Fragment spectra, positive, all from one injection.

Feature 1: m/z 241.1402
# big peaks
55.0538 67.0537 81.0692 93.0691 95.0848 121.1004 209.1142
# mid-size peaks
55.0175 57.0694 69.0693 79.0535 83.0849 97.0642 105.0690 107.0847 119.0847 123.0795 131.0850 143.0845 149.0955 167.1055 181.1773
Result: Likely formula C11H22O4 ([M+Na]+, ion C11H22NaO4+). (p = 0.74). Elutes at 12.5 min.
Annotated peaks: 55.0175 C3H3O+; 55.0538 C4H7+; 57.0694 C4H9+; 67.0537 C5H7+; 69.0693 C5H9+; 79.0535 C6H7+; 81.0692 C6H9+; 83.0849 C6H11+; 93.0691 C7H9+; 95.0848 C7H11+; 97.0642 C6H9O+; 105.0690 C8H9+; 107.0847 C8H11+; 119.0847 C9H11+; 121.1004 C9H13+; 123.0795 C8H11O+; 131.0850 C10H11+; 149.0955 C10H13O+; 167.1055 C10H15O2+; 209.1142 C10H18NaO3+

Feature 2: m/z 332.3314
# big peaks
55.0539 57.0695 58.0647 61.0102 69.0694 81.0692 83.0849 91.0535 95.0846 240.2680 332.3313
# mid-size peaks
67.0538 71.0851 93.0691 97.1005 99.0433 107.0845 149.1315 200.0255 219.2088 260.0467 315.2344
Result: By mass alone: 149.1315 C11H17+, 107.0845 C8H11+, 99.0433 C5H7O2+, 97.1005 C7H13+, 95.0846 C7H11+, 93.0691 C7H9+, 91.0535 C7H7+, 83.0849 C6H11+, 81.0692 C6H9+, 71.0851 C5H11+, 69.0694 C5H9+, 67.0538 C5H7+, 58.0647 C3H8N+, 57.0695 C4H9+, 55.0539 C4H7+. Often a marker: 91.0535 (benzyl or tropylium); isomers are possible. Elutes at 12.5 min.

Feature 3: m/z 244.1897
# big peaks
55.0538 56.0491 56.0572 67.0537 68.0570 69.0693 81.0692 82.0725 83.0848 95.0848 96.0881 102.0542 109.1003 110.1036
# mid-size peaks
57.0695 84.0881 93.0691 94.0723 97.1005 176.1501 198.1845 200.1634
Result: Likely formula C13H25NO3 ([M+H]+, ion C13H26NO3+). (p = 0.81). Elutes at 12.5 min.
Annotated peaks: 55.0538 C4H7+; 56.0491 C3H6N+; 57.0695 C4H9+; 67.0537 C5H7+; 69.0693 C5H9+; 81.0692 C6H9+; 83.0848 C6H11+; 93.0691 C7H9+; 95.0848 C7H11+; 97.1005 C7H13+; 102.0542 C4H8NO2+; 109.1003 C8H13+; 198.1845 C12H24NO+; 200.1634 C11H22NO2+

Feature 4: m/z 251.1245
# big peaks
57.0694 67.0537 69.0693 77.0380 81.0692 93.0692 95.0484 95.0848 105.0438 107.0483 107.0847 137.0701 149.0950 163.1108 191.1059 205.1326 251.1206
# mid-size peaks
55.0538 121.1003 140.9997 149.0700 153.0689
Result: By mass alone: 121.1003 C9H13+, 107.0847 C8H11+, 105.0438 C6H5N2+, 95.0848 C7H11+, 95.0484 C6H7O+, 93.0692 C7H9+, 81.0692 C6H9+, 69.0693 C5H9+, 67.0537 C5H7+, 57.0694 C4H9+, 55.0538 C4H7+. Elutes at 12.5 min.

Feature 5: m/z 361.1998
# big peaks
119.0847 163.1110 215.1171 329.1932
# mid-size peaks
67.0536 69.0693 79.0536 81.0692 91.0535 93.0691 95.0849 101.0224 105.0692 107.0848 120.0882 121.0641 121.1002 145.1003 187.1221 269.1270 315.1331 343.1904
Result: By mass alone: 163.1110 C11H15O+, 145.1003 C11H13+, 121.1002 C9H13+, 121.0641 C8H9O+, 119.0847 C9H11+, 107.0848 C8H11+, 105.0692 C8H9+, 101.0224 C4H5O3+, 95.0849 C7H11+, 93.0691 C7H9+, 91.0535 C7H7+, 81.0692 C6H9+, 79.0536 C6H7+, 69.0693 C5H9+, 67.0536 C5H7+. Elutes at 12.4 min.

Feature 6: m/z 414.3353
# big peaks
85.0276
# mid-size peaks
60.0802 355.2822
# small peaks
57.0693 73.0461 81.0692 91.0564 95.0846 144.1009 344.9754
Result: Tentative formulas, best first: C27H44NO2+ (81% of fragment height). The first would be C27H43NO2 as [M+H]+. Assuming C27H44NO2+: peaks explained: 85.0276 C4H5O2+, 60.0802 C3H10N+. Elutes at 12.5 min.

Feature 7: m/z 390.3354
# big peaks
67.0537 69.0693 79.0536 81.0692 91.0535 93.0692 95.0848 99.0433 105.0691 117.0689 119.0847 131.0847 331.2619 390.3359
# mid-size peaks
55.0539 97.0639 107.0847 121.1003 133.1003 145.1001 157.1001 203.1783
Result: Likely the lipid FA 20:4 ester of choline (C25H44NO2, [M]+). (p = 0.72). Elutes at 12.5 min.
Annotated peaks: 55.0539 C4H7+; 67.0537 C5H7+; 69.0693 C5H9+; 79.0536 C6H7+; 81.0692 C6H9+; 91.0535 C7H7+; 93.0692 C7H9+; 95.0848 C7H11+; 97.0639 C6H9O+; 99.0433 C5H7O2+; 105.0691 C8H9+; 107.0847 C8H11+; 117.0689 C9H9+; 119.0847 C9H11+; 121.1003 C9H13+; 131.0847 C10H11+; 133.1003 C10H13+; 145.1001 C11H13+; 157.1001 C12H13+; 203.1783 C15H23+; 390.3359 C25H44NO2+ precursor

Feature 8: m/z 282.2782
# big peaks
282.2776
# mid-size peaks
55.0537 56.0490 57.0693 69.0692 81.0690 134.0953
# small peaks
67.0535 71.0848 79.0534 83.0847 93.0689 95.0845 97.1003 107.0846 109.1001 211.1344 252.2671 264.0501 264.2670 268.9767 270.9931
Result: Ion formula C18H36NO+; adduct and structure open. (p = 1.00). Elutes at 12.5 min.
Annotated peaks: 55.0537 C4H7+; 56.0490 C3H6N+; 57.0693 C4H9+; 67.0535 C5H7+; 69.0692 C5H9+; 71.0848 C5H11+; 79.0534 C6H7+; 81.0690 C6H9+; 83.0847 C6H11+; 93.0689 C7H9+; 95.0845 C7H11+; 97.1003 C7H13+; 107.0846 C8H11+; 109.1001 C8H13+; 252.2671 C17H34N+; 264.2670 C18H34N+; 282.2776 C18H36NO+ precursor

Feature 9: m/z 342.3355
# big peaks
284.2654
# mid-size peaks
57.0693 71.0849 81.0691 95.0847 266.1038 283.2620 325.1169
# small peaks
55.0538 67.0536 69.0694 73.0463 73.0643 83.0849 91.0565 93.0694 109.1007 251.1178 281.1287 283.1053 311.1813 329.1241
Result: Ion formula C21H44NO2+; adduct and structure open. Some main peaks are unassigned, so the spectrum may be mixed. Elutes at 12.5 min.

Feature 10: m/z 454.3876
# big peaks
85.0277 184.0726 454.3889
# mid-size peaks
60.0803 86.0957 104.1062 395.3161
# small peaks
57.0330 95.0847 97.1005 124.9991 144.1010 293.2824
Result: By mass alone: 104.1062 C5H14NO+, 86.0957 C5H12N+, 85.0277 C4H5O2+, 60.0803 C3H10N+. Often a marker: 85.0277 (the acylcarnitine marker); isomers are possible. Elutes at 12.5 min.

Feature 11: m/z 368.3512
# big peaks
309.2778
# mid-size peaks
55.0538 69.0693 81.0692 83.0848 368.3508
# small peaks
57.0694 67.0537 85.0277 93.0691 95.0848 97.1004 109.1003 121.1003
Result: Ion formula C23H46NO2+; adduct and structure open. Elutes at 12.5 min.

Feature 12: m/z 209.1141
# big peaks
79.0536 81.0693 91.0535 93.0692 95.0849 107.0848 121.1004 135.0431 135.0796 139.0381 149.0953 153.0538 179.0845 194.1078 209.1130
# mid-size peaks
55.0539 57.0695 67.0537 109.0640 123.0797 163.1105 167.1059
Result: Ion formula probably C10H18NaO3+. The call may need more than this one scan. (p = 0.74). Elutes at 12.5 min.
Annotated peaks: 55.0539 C4H7+; 57.0695 C4H9+; 67.0537 C5H7+; 79.0536 C6H7+; 81.0693 C6H9+; 91.0535 C7H7+; 93.0692 C7H9+; 95.0849 C7H11+; 107.0848 C8H11+; 109.0640 C7H9O+; 121.1004 C9H13+; 123.0797 C8H11O+; 135.0796 C9H11O+; 149.0953 C10H13O+; 167.1059 C10H15O2+; 209.1130 C10H18NaO3+ precursor

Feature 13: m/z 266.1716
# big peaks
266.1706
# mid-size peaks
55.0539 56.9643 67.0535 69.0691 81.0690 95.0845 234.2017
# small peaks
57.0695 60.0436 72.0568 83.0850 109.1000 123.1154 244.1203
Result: Likely formula C13H25NO3 ([M+Na]+, ion C13H25NNaO3+). Another ion of the same compound would help confirm this. (p = 0.76). Elutes at 12.5 min.
Annotated peaks: 55.0539 C4H7+; 57.0695 C4H9+; 60.0436 C2H6NO+; 67.0535 C5H7+; 69.0691 C5H9+; 81.0690 C6H9+; 83.0850 C6H11+; 95.0845 C7H11+; 109.1000 C8H13+; 123.1154 C9H15+; 266.1706 C13H25NNaO3+ precursor

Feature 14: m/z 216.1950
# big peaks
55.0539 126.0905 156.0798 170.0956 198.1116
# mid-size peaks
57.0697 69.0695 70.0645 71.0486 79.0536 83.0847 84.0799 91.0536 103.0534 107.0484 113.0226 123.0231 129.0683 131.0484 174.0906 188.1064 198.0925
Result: Ion formula C12H26NO2+; adduct and structure open. This scan alone may not settle the call. Some main peaks are unassigned, so the spectrum may be mixed. Elutes at 12.5 min.

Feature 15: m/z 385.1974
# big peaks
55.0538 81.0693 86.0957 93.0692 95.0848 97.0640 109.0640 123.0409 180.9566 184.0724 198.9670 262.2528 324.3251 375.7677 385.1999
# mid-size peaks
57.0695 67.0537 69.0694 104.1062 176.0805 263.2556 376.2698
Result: By mass alone: 109.0640 C7H9O+, 104.1062 C5H14NO+, 97.0640 C6H9O+, 95.0848 C7H11+, 93.0692 C7H9+, 86.0957 C5H12N+, 81.0693 C6H9+, 69.0694 C5H9+, 67.0537 C5H7+, 57.0695 C4H9+, 55.0538 C4H7+. Often a marker: 104.1062 (choline); isomers are possible. Elutes at 12.5 min.

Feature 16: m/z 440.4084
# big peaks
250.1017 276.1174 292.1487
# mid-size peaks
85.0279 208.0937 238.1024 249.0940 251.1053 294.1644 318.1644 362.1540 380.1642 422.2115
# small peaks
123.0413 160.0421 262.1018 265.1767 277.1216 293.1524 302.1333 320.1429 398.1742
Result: Ion formula probably C27H54NO3+. This scan alone may not settle the call. Some main peaks are unassigned, so the spectrum may be mixed. Elutes at 12.5 min.

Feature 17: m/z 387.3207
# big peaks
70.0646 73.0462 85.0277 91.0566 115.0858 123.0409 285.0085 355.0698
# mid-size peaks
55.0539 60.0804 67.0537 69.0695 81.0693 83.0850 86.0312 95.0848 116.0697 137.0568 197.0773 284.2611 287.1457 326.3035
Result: Tentatively 3-hydroxyhexadecanoyl ornithine, CCCCCCCCCCCCCC(O)CC(=O)NC(CCCN)C(=O)O or a related isomer (C21H42N2O4, [M+H]+). This scan alone may not settle the call. (p = 0.50). Elutes at 12.5 min.
Annotated peaks: 55.0539 C4H7+; 60.0804 C3H10N+; 67.0537 C5H7+; 69.0695 C5H9+; 70.0646 C4H8N+; 81.0693 C6H9+; 83.0850 C6H11+; 85.0277 C4H5O2+; 95.0848 C7H11+; 115.0858 C5H11N2O+; 116.0697 C5H10NO2+; 326.3035 C20H40NO2+
Structure candidates for C21H42N2O4 [M+H]+, most likely first: 3-hydroxyhexadecanoyl ornithine, CCCCCCCCCCCCCC(O)CC(=O)NC(CCCN)C(=O)O: 50%; none of these: 50%

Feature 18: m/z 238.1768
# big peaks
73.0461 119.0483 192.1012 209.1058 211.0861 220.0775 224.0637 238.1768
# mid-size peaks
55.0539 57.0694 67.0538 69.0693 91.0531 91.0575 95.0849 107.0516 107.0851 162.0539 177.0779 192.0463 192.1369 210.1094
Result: Ion formula C12H25NNaO2+; adduct and structure open. Another ion of the same compound would help confirm this. Elutes at 12.5 min.

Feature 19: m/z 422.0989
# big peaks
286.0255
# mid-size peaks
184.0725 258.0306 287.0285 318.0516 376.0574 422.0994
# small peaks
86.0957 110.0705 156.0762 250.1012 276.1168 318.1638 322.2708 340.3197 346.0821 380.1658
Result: C20H20ClNO7, seen as [M+H]+; assigned to O-Des[2-aminoethyl]-O-carboxymethyl dehydroamlodipine, CCOC(=O)c1c(COCC(=O)O)nc(C)c(C(=O)OC)c1-c1ccccc1Cl. Elutes at 12.5 min.

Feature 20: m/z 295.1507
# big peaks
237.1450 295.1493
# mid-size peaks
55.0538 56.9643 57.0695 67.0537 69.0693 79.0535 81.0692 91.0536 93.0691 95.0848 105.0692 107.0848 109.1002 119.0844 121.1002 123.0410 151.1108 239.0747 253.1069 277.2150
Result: Ion formula probably C14H24NaO5+. The call may need more than this one scan. (p = 0.75). Elutes at 12.5 min.
Annotated peaks: 55.0538 C4H7+; 57.0695 C4H9+; 67.0537 C5H7+; 69.0693 C5H9+; 79.0535 C6H7+; 81.0692 C6H9+; 91.0536 C7H7+; 93.0691 C7H9+; 95.0848 C7H11+; 105.0692 C8H9+; 107.0848 C8H11+; 109.1002 C8H13+; 119.0844 C9H11+; 121.1002 C9H13+; 123.0410 C5H8NaO2+; 151.1108 C10H15O+; 237.1450 C12H22NaO3+; 295.1493 C14H24NaO5+ precursor
Structure candidates for C14H24O5 [M+Na]+, most likely first: CC(=O)OC1CC(C(C)(C)O)C(OC(C)=O)CC1C: 23%; CC(=O)OCC(C)C1OCC(OC(C)=O)C(C)C1C: 4%; CCC1(C(C)C)OC(OC(C)=O)C(OC(C)=O)C1C: 3%; [(3R,4S)-2-acetyloxy-4,5,5-triethyloxolan-3-yl] acetate, CCC1C(OC(C)=O)C(OC(C)=O)OC1(CC)CC: 3%; none of these: 67%

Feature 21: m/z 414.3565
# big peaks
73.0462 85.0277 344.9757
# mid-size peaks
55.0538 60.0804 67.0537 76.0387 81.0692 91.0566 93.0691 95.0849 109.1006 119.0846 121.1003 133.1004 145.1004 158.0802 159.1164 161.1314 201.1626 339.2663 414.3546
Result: By mass alone: 161.1314 C12H17+, 158.0802 C7H12NO3+, 145.1004 C11H13+, 133.1004 C10H13+, 121.1003 C9H13+, 119.0846 C9H11+, 109.1006 C8H13+, 95.0849 C7H11+, 93.0691 C7H9+, 85.0277 C4H5O2+, 81.0692 C6H9+, 76.0387 C2H6NO2+, 67.0537 C5H7+, 60.0804 C3H10N+, 55.0538 C4H7+. Often a marker: 85.0277 (the acylcarnitine marker); isomers are possible. Elutes at 12.5 min.

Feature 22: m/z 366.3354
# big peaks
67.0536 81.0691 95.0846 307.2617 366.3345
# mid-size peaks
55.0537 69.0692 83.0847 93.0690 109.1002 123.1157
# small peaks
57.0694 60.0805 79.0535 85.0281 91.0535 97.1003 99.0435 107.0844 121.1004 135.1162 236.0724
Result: Tentatively the lipid FA 18:2 ester of choline (C23H44NO2, [M]+). (p = 0.65). Elutes at 12.5 min.
Annotated peaks: 55.0537 C4H7+; 67.0536 C5H7+; 69.0692 C5H9+; 79.0535 C6H7+; 81.0691 C6H9+; 83.0847 C6H11+; 93.0690 C7H9+; 95.0846 C7H11+; 97.1003 C7H13+; 109.1002 C8H13+; 123.1157 C9H15+; 307.2617 C20H35O2+; 366.3345 C23H44NO2+ precursor

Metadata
Organism or sample type: Homo sapiens
Acquired on: Orbitrap Fusion Lumos
Preparation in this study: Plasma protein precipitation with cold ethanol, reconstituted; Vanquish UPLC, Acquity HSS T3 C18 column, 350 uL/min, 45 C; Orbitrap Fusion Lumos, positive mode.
Sample metadata: group: suite 1 material C; extract: cold ethanol protein precipitation; method: C18 HSS T3, positive mode; material: plasma (NIST RM 8231 suite)
Data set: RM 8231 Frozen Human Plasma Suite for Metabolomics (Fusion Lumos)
